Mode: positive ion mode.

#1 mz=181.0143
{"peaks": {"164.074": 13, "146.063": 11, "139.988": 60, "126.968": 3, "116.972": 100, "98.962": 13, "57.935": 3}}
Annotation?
Reads as inorganic or metal-containing ion. RT = 14.2 min

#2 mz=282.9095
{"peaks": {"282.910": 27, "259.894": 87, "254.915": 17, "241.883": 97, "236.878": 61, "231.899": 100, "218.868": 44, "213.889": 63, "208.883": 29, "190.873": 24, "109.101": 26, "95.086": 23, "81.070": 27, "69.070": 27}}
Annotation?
Reads as inorganic or metal-containing ion. RT = 14.1 min

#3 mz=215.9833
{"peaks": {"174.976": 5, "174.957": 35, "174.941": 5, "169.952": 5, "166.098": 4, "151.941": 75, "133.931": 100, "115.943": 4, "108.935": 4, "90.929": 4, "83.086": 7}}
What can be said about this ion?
Reads as inorganic or metal-containing ion. RT = 14.1 min

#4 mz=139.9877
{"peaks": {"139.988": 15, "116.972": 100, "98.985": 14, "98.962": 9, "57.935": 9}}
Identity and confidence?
Reads as inorganic or metal-containing ion. RT = 14.1 min

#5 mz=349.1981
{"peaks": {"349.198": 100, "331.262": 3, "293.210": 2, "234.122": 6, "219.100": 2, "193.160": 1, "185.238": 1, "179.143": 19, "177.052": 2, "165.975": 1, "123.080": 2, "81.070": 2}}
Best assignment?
Tentative composition C18H30NaO5+. This ion alone may not settle the call. RT = 14.1 min.
Assigned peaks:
m/z 81.070 C6H9+
m/z 123.080 C8H11O+
m/z 179.143 C12H19O+ loss of C6H11NaO4
m/z 193.160 C13H21O+ loss of C5H9NaO4
m/z 219.100 C11H16NaO3+ loss of C7H14O2
m/z 293.210 C16H30NaO3+ loss of C2O2
m/z 349.198 C18H30NaO5+ precursor

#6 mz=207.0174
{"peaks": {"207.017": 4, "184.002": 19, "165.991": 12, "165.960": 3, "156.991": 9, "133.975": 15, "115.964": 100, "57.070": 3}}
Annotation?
Reads as inorganic or metal-containing ion. RT = 14.1 min

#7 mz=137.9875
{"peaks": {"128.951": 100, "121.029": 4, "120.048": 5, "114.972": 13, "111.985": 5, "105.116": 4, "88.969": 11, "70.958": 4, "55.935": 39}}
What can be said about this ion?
Reads as inorganic or metal-containing ion. RT = 14.1 min

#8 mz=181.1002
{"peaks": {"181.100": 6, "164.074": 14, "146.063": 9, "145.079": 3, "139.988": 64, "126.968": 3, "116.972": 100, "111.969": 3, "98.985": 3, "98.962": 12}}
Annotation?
Tentative composition C6H17N2O2S+. This spectrum alone may not be enough to confirm it. Much of the strong signal is not assigned to this ion. RT = 14.1 min

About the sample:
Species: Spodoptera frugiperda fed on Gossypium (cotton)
MS platform: Q Exactive
Preparation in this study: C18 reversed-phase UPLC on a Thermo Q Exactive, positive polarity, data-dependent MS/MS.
Material: larval midgut content
Method: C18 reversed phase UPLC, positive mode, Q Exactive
Dataset: Massive Cotton pos gutcontent faeces
